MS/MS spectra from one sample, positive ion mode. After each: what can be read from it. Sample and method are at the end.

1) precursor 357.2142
84.0443;46 "C4H6NO+"|84.0807;43 "C5H10N+"|86.0963;100 "C5H12N+"|102.0554;17 "C4H8NO2+"|110.0723;18|115.0870;19 "C5H11N2O+"|116.0705;15 "C5H10NO2+"|120.0809;13|129.1023;73 "C6H13N2O+"|130.0503;16 "C5H8NO3+"|148.0611;53 "C5H10NO4+"|213.1248;25 "C13H15N3+•"|213.1457;15|217.1344;19 "C13H17N2O+"|226.1200;57|245.1301;15|261.1459;13 "C14H19N3O2+•"|339.2034;24 "C16H27N4O4+ (loss of H2O)"
C16H29N4O5+; most likely C16H28N4O5 as [M+H]+. No structure assigned. tR 2.3 min.

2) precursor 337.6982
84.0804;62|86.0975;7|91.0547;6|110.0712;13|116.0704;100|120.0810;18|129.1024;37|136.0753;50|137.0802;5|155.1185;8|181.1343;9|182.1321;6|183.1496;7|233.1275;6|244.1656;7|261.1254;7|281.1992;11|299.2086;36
Low-mass fragments fit 129.1024 C6H13N2O+, 116.0704 C5H10NO2+, 91.0547 C7H7+, 84.0804 C5H10N+. Possible markers: 84.0804 (lysine or pipecolate immonium). tR 2.3 min.

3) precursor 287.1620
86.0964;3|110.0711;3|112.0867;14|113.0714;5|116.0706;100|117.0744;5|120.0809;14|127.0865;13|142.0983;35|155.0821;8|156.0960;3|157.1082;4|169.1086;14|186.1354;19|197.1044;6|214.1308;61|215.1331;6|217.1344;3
Low-mass fragments fit 127.0865 C6H11N2O+, 116.0706 C5H10NO2+, 112.0867 C5H10N3+. tR 2.3 min.

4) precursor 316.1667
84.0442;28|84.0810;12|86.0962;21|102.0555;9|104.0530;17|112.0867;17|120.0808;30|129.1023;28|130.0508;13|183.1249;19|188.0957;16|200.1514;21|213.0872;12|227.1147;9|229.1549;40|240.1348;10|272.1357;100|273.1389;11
Low-mass fragments fit 129.1023 C6H13N2O+, 112.0867 C5H10N3+, 102.0555 C4H8NO2+, 86.0962 C5H12N+, 84.0810 C5H10N+, 84.0442 C4H6NO+. Possible markers: 86.0962 (leucine or isoleucine immonium), 84.0442 (glutamate or glutamine fragment). tR 2.3 min.

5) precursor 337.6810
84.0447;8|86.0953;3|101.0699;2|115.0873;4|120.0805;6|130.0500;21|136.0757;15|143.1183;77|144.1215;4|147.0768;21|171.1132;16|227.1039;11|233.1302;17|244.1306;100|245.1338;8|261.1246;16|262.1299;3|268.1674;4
Low-mass fragments fit 136.0757 C8H10NO+, 130.0500 C5H8NO3+, 84.0447 C4H6NO+. Possible markers: 136.0757 (tyrosine immonium). tR 2.3 min.

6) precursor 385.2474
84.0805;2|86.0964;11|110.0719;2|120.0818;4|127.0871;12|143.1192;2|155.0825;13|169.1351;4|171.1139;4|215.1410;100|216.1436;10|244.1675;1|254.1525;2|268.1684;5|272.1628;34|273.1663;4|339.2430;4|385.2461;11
Composition C23H33N2O3+; not identified further. May be an in-source fragment. tR 2.4 min.

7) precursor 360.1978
84.0808;2|86.0964;5 "C5H12N+"|104.0532;21 "C4H10NS+"|110.0721;1|116.0705;5 "C5H10NO2+"|120.0815;7|129.1031;2|181.0987;3|183.1515;1|201.1074;10|213.1240;4 "C10H17N2O3+"|217.1358;9 "C10H21N2OS+"|229.1024;12|229.1568;100 "C14H19N3+•"|230.1594;10|245.1309;5 "C11H21N2O2S+"|312.1935;2|360.1986;33 "C16H30N3O4S+ (precursor)"
Tentatively Met-Pro-Ile, CCC(C)C(NC(=O)C1CCCN1C(=O)C(N)CCSC)C(=O)O or a related isomer (C16H29N3O4S, [M+H]+). tR 2.4 min.
Chance of each structure for C16H29N3O4S [M+H]+: 22% Met-Pro-Ile, CCC(C)C(NC(=O)C1CCCN1C(=O)C(N)CCSC)C(=O)O | 17% Met-Pro-Leu, CSCCC(N)C(=O)N1CCCC1C(=O)NC(CC(C)C)C(=O)O | 61% other

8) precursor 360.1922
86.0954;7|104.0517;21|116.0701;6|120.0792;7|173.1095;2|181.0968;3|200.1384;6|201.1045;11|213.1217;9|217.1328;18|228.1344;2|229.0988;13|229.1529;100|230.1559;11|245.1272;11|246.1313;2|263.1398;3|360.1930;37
Tentative composition C19H26N3O4+. This scan alone may not settle the call. tR 2.4 min.

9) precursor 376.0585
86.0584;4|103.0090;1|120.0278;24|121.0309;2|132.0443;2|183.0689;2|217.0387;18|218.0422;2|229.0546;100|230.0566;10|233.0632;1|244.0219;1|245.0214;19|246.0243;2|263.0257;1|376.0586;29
Candidate ion formulas, none certain: C17H15FN3O2S2+ (95% of fragment height). tR 2.6 min.

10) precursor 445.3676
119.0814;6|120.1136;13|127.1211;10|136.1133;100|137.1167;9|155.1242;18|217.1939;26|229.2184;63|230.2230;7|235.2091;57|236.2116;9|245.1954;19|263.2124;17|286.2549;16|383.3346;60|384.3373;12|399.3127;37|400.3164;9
Low-mass fragments fit 120.1136 C4H14N3O+, 119.0814 C4H11N2O2+. tR 2.8 min.

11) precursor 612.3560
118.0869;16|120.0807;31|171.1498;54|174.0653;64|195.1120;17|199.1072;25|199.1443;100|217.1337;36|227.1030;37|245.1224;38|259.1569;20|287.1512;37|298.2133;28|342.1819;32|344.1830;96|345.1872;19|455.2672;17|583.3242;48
Low-mass fragments fit 171.1498 C9H19N2O+, 118.0869 C5H12NO2+. tR 2.9 min.

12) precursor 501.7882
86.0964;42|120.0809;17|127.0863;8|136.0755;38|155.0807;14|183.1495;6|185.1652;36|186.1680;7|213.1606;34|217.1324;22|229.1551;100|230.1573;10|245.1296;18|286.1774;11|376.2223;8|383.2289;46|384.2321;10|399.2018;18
Low-mass fragments fit 86.0964 C5H12N+. Possible markers: 86.0964 (leucine or isoleucine immonium). tR 2.9 min.

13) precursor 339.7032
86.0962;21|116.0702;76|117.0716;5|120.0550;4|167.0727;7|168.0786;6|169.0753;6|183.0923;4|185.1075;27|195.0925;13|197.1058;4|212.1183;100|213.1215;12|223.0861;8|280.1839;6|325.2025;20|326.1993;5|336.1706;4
Low-mass fragments fit 116.0702 C5H10NO2+, 86.0962 C5H12N+. Possible markers: 86.0962 (leucine or isoleucine immonium). tR 2.9 min.

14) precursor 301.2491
81.0727;3|84.0799;58 "C5H10N+"|85.0832;4|95.0797;2|101.1079;2|120.0800;2|129.1028;46 "C6H13N2O+"|130.0619;2|130.0870;30 "C6H12NO2+"|131.0896;3|147.1120;32 "C6H15N2O2+"|155.1441;3|172.1701;2|186.1411;2|238.2163;7 "C15H28NO+ (loss of CH5NO2)"|283.2345;4|284.2182;3|301.2488;100 "C16H33N2O3+ (precursor)"
Tentatively Lys-C10:0, CCCCCCCCCC(=O)NC(CCCCN)C(=O)O (C16H32N2O3, [M+H]+). tR 2.9 min.
Chance of each structure for C16H32N2O3 [M+H]+: 64% Lys-C10:0, CCCCCCCCCC(=O)NC(CCCCN)C(=O)O | 36% other

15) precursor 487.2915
105.0686;7|116.0694;5|120.0798;5|132.0802;39 "C9H10N+"|146.0961;5 "C10H12N+"|188.1434;49 "C13H18N+"|189.1487;6|215.1390;100 "C10H19N2O3+"|216.1421;11|229.1331;11 "C14H17N2O+"|245.1647;25 "C15H21N2O+"|272.1605;7 "C12H22N3O4+"|273.1599;52 "C16H21N2O2+"|274.1640;9|374.2075;45 "C20H28N3O4+"|375.2121;10|441.2864;6 "C25H37N4O3+ (loss of CH2O2)"|487.2924;50 "C26H39N4O5+ (precursor)"
C26H39N4O5+; most likely C26H38N4O5 as [M+H]+. No structure assigned. tR 2.9 min.

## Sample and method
Source given for the study: Homo sapiens
Instrument: maXis
Sample: extract: SPE, 100% methanol elution; medium: tryptic soy broth; method: C18 reverse phase, positive ESI, maXis Impact HD; strain: Bacteroides finegoldii CL09T03C10; material: culture supernatant; setting: anaerobic
Project: HMP cultures full set
Tags: bacteria, cultures, gut
